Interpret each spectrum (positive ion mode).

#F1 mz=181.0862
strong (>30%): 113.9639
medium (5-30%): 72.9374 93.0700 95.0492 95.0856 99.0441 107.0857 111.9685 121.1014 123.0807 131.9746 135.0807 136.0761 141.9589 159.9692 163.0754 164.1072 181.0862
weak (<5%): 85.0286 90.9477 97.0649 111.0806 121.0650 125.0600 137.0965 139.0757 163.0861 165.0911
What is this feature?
Best ion formula, uncertain: C10H13O3+. Some main peaks are unassigned, so the spectrum may be mixed. Retention time: 2.2 min.

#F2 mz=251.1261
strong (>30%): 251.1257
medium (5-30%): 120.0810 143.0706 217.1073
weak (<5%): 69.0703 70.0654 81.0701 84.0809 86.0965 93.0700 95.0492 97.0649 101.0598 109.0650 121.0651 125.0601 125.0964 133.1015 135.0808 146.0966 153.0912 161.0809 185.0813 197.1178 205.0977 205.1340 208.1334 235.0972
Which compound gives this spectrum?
Fragments with one fitting formula: 161.0809 C7H13O4+, 153.0912 C9H13O2+, 146.0966 C10H12N+, 143.0706 C7H11O3+, 125.0964 C8H13O+, 125.0601 C7H9O2+, 121.0651 C8H9O+, 120.0810 C8H10N+, 109.0650 C7H9O+, 101.0598 C5H9O2+, 97.0649 C6H9O+, 95.0492 C6H7O+, 93.0700 C7H9+, 86.0965 C5H12N+, 84.0809 C5H10N+, 81.0701 C6H9+, 70.0654 C4H8N+, 69.0703 C5H9+. No formula scored well. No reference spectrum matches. Retention time: 2.2 min.

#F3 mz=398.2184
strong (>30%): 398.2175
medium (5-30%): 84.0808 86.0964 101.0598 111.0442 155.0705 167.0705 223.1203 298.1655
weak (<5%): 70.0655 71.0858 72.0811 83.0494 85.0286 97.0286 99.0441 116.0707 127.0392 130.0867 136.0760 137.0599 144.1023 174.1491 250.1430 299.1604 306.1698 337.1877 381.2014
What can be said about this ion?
Formula candidates: C20H32NO7+ (score 0.52, explains 96%). Under C20H32NO7+: fragments: 306.1698 C17H24NO4+, 298.1655 C15H24NO5+, 174.1491 C9H20NO2+, 167.0705 C9H11O3+, 155.0705 C8H11O3+, 137.0599 C8H9O2+, 127.0392 C6H7O3+, 111.0442 C6H7O2+, 101.0598 C5H9O2+, 99.0441 C5H7O2+, 97.0286 C5H5O2+, 85.0286 C4H5O2+, 83.0494 C5H7O+, 71.0858 C5H11+. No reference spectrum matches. Retention time: 2.0 min.

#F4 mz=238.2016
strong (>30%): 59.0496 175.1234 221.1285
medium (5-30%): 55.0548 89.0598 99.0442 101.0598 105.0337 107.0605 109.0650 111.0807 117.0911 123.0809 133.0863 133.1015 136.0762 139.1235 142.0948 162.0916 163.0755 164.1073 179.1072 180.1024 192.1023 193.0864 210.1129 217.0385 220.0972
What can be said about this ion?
Best ion formula, uncertain: C11H28NO4+. A better scan would help confirm this. Some main peaks are unassigned, so the spectrum may be mixed. Retention time: 2.2 min.

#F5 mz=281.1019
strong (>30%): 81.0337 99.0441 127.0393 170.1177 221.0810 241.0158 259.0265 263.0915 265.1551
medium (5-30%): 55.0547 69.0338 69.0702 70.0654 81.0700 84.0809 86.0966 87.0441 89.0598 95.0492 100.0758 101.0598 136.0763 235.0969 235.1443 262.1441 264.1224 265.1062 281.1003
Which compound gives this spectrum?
Losses from the precursor: H2O to 263.0915, CH2O2 to 235.0969, C2H4O2 to 221.0810. Fragments with one fitting formula: 136.0763 C8H10NO+, 127.0393 C6H7O3+, 101.0598 C5H9O2+, 100.0758 C5H10NO+, 99.0441 C5H7O2+, 95.0492 C6H7O+, 89.0598 C4H9O2+, 87.0441 C4H7O2+, 86.0966 C5H12N+, 84.0809 C5H10N+, 81.0700 C6H9+, 81.0337 C5H5O+, 70.0654 C4H8N+, 69.0702 C5H9+, 69.0338 C4H5O+, 55.0547 C4H7+. No formula scored well. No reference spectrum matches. Retention time: 2.2 min.

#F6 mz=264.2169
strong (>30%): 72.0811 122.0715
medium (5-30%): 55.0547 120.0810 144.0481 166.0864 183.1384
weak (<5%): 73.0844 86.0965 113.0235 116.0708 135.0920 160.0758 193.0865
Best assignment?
C13H30NO4+; most likely C13H29NO4 as [M+H]+. No structure assigned. A better scan would help confirm this. Retention time: 2.1 min.
Fragment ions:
  183.1384 C11H19O2+ (loss of C2H11NO2)
  120.0810 C8H10N+
  72.0811 C4H10N+
  55.0547 C4H7+

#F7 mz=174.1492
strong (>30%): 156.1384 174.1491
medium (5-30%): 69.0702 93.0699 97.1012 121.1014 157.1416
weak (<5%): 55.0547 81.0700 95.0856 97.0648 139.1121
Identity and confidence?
[M+H]+ of C9H19NO2; best candidate, uncertain: 9-aminononanoic acid, NCCCCCCCCC(=O)O. Retention time: 2.0 min.
Structure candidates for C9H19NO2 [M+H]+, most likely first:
  68% 9-aminononanoic acid, NCCCCCCCCC(=O)O
  32% not listed
Fragment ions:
  174.1491 C9H20NO2+ precursor
  156.1384 C9H18NO+ (loss of H2O)
  139.1121 C9H15O+ (loss of H2O + NH3)
  121.1014 C9H13+ (loss of 2 H2O + NH3)
  97.1012 C7H13+ (loss of C2H7NO2)
  95.0856 C7H11+ (loss of C2H9NO2)
  93.0699 C7H9+ (loss of C2H11NO2)
  81.0700 C6H9+ (loss of C3H11NO2)
  69.0702 C5H9+

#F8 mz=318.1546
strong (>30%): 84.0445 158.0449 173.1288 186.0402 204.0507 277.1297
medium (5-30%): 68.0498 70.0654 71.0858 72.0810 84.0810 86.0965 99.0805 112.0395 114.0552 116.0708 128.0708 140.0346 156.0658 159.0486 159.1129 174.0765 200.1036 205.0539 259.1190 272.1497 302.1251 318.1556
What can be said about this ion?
Best ion formula, uncertain: C14H24NO7+. Retention time: 2.0 min.
Fragment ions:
  318.1556 C14H24NO7+ precursor
  272.1497 C13H22NO5+ (loss of CH2O2)
  259.1190 C12H19O6+ (loss of C2H5NO)
  204.0507 C7H10NO6+
  186.0402 C7H8NO5+
  174.0765 C7H12NO4+
  158.0449 C6H8NO4+
  156.0658 C7H10NO3+
  140.0346 C6H6NO3+
  128.0708 C6H10NO2+
  116.0708 C5H10NO2+
  114.0552 C5H8NO2+
  112.0395 C5H6NO2+
  99.0805 C6H11O+
  86.0965 C5H12N+
  84.0810 C5H10N+
  84.0445 C4H6NO+
  72.0810 C4H10N+
  71.0858 C5H11+
  70.0654 C4H8N+
  68.0498 C4H6N+

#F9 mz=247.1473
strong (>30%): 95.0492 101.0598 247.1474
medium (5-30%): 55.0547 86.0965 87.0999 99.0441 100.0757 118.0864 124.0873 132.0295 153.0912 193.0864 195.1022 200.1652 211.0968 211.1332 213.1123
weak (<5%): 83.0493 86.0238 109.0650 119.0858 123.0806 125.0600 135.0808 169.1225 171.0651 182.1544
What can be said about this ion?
Fragments with one fitting formula: 169.1225 C10H17O2+, 119.0858 C9H11+, 118.0864 C5H12NO2+, 101.0598 C5H9O2+, 100.0757 C5H10NO+, 99.0441 C5H7O2+, 86.0965 C5H12N+, 86.0238 C3H4NO2+, 83.0493 C5H7O+, 55.0547 C4H7+. Formula candidates: C11H23N2O2S+ (score 0.19, explains 66%). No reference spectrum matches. Retention time: 2.1 min.

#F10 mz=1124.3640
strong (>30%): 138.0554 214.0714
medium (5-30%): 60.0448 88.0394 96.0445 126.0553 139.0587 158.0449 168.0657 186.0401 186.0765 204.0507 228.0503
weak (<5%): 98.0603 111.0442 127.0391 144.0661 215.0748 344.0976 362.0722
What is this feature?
Fragments with one fitting formula: 168.0657 C8H10NO3+, 158.0449 C6H8NO4+, 138.0554 C7H8NO2+, 126.0553 C6H8NO2+, 96.0445 C5H6NO+, 88.0394 C3H6NO2+, 60.0448 C2H6NO+. No formula scored well. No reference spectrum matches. Retention time: 2.0 min.

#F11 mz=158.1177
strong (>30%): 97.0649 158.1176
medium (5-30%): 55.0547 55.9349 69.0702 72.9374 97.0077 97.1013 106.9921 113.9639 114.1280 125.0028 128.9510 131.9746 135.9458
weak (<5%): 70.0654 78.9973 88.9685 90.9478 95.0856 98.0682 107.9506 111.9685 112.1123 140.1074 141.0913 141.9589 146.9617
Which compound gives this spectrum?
C8H16NO2+; most likely C8H15NO2 as [M+H]+. No structure assigned. Retention time: 2.1 min.

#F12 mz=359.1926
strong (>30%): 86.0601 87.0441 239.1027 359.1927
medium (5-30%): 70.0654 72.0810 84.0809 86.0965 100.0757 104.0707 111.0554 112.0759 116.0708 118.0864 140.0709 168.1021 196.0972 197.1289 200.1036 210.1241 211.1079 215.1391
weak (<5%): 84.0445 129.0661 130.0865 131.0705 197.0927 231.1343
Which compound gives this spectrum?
C15H27N4O6+; most likely C15H26N4O6 as [M+H]+. No structure assigned. A better scan would help confirm this. Retention time: 2.0 min.
Fragment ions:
  359.1927 C15H27N4O6+ precursor
  239.1027 C11H15N2O4+
  231.1343 C10H19N2O4+
  215.1391 C10H19N2O3+
  211.1079 C10H15N2O3+
  210.1241 C10H16N3O2+
  200.1036 C8H14N3O3+
  197.1289 C10H17N2O2+
  197.0927 C9H13N2O3+
  196.0972 C10H14NO3+
  168.1021 C9H14NO2+
  140.0709 C7H10NO2+
  131.0705 C6H11O3+
  130.0865 C6H12NO2+
  129.0661 C5H9N2O2+
  118.0864 C5H12NO2+
  116.0708 C5H10NO2+
  112.0759 C6H10NO+
  111.0554 C5H7N2O+
  104.0707 C4H10NO2+
  100.0757 C5H10NO+
  87.0441 C4H7O2+
  86.0965 C5H12N+
  86.0601 C4H8NO+
  84.0809 C5H10N+
  84.0445 C4H6NO+
  72.0810 C4H10N+
  70.0654 C4H8N+

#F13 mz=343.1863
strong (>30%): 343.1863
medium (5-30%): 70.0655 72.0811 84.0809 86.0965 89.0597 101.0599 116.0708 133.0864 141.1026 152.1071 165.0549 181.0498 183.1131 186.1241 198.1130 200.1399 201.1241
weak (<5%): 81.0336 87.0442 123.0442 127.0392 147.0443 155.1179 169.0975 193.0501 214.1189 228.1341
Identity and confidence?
Best ion formula, uncertain: C16H27N2O6+. A better scan would help confirm this. Retention time: 2.1 min.
Fragment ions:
  343.1863 C16H27N2O6+ precursor
  201.1241 C9H17N2O3+
  198.1130 C10H16NO3+
  183.1131 C9H15N2O2+
  181.0498 C9H9O4+
  169.0975 C8H13N2O2+
  165.0549 C9H9O3+
  155.1179 C8H15N2O+
  152.1071 C9H14NO+
  147.0443 C9H7O2+
  141.1026 C7H13N2O+
  133.0864 C6H13O3+
  127.0392 C6H7O3+
  123.0442 C7H7O2+
  116.0708 C5H10NO2+
  101.0599 C5H9O2+
  89.0597 C4H9O2+
  87.0442 C4H7O2+
  86.0965 C5H12N+
  84.0809 C5H10N+
  81.0336 C5H5O+
  72.0811 C4H10N+
  70.0655 C4H8N+

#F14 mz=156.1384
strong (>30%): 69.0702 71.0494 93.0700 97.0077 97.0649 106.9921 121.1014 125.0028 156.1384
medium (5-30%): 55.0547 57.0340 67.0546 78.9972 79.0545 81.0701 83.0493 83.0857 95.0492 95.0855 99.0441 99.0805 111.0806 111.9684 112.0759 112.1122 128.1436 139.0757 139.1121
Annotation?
The ion is C9H18NO+. Retention time: 2.0 min.
Fragment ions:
  156.1384 C9H18NO+ precursor
  139.1121 C9H15O+ (loss of NH3)
  128.1436 C8H18N+ (loss of CO)
  121.1014 C9H13+ (loss of H2O + NH3)
  112.1122 C7H14N+ (loss of C2H4O)
  112.0759 C6H10NO+ (loss of C3H8)
  111.0806 C7H11O+ (loss of C2H7N)
  99.0805 C6H11O+ (loss of C3H7N)
  97.0649 C6H9O+ (loss of C3H9N)
  95.0855 C7H11+ (loss of C2H7NO)
  93.0700 C7H9+ (loss of C2H9NO)
  83.0857 C6H11+ (loss of C3H7NO)
  83.0493 C5H7O+ (loss of C4H11N)
  81.0701 C6H9+ (loss of C3H9NO)
  79.0545 C6H7+ (loss of C3H11NO)
  71.0494 C4H7O+ (loss of C5H11N)
  69.0702 C5H9+ (loss of C4H9NO)
  67.0546 C5H7+ (loss of C4H11NO)
  57.0340 C3H5O+ (loss of C6H13N)
  55.0547 C4H7+

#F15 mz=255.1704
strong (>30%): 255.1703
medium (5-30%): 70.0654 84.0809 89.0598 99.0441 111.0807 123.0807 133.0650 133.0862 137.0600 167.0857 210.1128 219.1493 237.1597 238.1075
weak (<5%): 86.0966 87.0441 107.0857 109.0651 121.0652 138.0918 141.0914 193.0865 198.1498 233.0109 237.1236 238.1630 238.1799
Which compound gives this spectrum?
Best ion formula, uncertain: C13H23N2O3+. A better scan would help confirm this. Retention time: 2.2 min.
Fragment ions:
  255.1703 C13H23N2O3+ precursor
  237.1597 C13H21N2O2+ (loss of H2O)
  219.1493 C13H19N2O+ (loss of 2 H2O)
  210.1128 C11H16NO3+ (loss of C2H7N)
  198.1498 C11H20NO2+ (loss of C2H3NO)
  141.0914 C8H13O2+
  138.0918 C8H12NO+
  137.0600 C8H9O2+
  133.0650 C9H9O+
  123.0807 C8H11O+
  121.0652 C8H9O+
  111.0807 C7H11O+
  109.0651 C7H9O+
  107.0857 C8H11+
  99.0441 C5H7O2+
  87.0441 C4H7O2+
  86.0966 C5H12N+
  84.0809 C5H10N+
  70.0654 C4H8N+

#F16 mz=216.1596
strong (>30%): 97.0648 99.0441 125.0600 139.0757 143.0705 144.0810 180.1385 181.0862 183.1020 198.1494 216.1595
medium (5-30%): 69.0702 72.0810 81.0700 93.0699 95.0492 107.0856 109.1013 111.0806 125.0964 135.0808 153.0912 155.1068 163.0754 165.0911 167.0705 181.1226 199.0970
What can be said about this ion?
C11H22NO3+; most likely C11H21NO3 as [M+H]+. No structure assigned. Retention time: 2.1 min.
Fragment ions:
  216.1595 C11H22NO3+ precursor
  198.1494 C11H20NO2+ (loss of H2O)
  181.1226 C11H17O2+ (loss of H2O + NH3)
  180.1385 C11H18NO+ (loss of 2 H2O)
  155.1068 C9H15O2+ (loss of C2H7NO)
  153.0912 C9H13O2+ (loss of C2H9NO)
  143.0705 C7H11O3+ (loss of C4H11N)
  139.0757 C8H11O2+ (loss of C3H11NO)
  135.0808 C9H11O+ (loss of C2H11NO2)
  125.0964 C8H13O+ (loss of C3H9NO2)
  111.0806 C7H11O+
  109.1013 C8H13+
  107.0856 C8H11+
  99.0441 C5H7O2+
  97.0648 C6H9O+
  95.0492 C6H7O+
  93.0699 C7H9+
  81.0700 C6H9+
  72.0810 C4H10N+
  69.0702 C5H9+

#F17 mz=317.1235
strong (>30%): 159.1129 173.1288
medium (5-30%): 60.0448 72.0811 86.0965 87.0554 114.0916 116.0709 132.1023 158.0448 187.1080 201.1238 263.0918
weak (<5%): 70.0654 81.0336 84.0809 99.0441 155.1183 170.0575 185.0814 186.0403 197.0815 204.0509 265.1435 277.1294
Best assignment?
Fragments with one fitting formula: 159.1129 C7H15N2O2+, 158.0448 C6H8NO4+, 132.1023 C6H14NO2+, 116.0709 C5H10NO2+, 114.0916 C6H12NO+, 87.0554 C3H7N2O+, 86.0965 C5H12N+, 72.0811 C4H10N+, 60.0448 C2H6NO+. No formula scored well. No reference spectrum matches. Retention time: 2.1 min.

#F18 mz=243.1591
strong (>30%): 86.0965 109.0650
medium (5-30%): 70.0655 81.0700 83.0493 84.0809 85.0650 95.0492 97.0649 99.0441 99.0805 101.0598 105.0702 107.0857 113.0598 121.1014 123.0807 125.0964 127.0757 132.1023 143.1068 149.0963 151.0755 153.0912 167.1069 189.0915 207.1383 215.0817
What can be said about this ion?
Losses from the precursor: 2 H2O to 207.1383. Fragments with one fitting formula: 143.1068 C8H15O2+, 127.0757 C7H11O2+, 125.0964 C8H13O+, 123.0807 C8H11O+, 121.1014 C9H13+, 113.0598 C6H9O2+, 109.0650 C7H9O+, 107.0857 C8H11+, 101.0598 C5H9O2+, 99.0805 C6H11O+, 99.0441 C5H7O2+, 97.0649 C6H9O+, 95.0492 C6H7O+, 86.0965 C5H12N+, 85.0650 C5H9O+, 84.0809 C5H10N+, 83.0493 C5H7O+, 81.0700 C6H9+, 70.0655 C4H8N+. No formula scored well. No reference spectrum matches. Retention time: 2.0 min.

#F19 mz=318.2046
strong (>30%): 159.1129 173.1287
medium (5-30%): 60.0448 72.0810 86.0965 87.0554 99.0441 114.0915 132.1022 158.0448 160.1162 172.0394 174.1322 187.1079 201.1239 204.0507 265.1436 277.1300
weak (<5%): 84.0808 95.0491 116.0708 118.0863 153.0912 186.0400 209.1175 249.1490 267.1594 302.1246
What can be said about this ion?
Fragments with one fitting formula: 173.1287 C8H17N2O2+, 132.1022 C6H14NO2+, 114.0915 C6H12NO+, 99.0441 C5H7O2+, 87.0554 C3H7N2O+, 86.0965 C5H12N+, 72.0810 C4H10N+, 60.0448 C2H6NO+. No formula scored well. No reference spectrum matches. Retention time: 2.1 min.

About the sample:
Source: Homo sapiens
Mass spectrometer: Q Exactive
Study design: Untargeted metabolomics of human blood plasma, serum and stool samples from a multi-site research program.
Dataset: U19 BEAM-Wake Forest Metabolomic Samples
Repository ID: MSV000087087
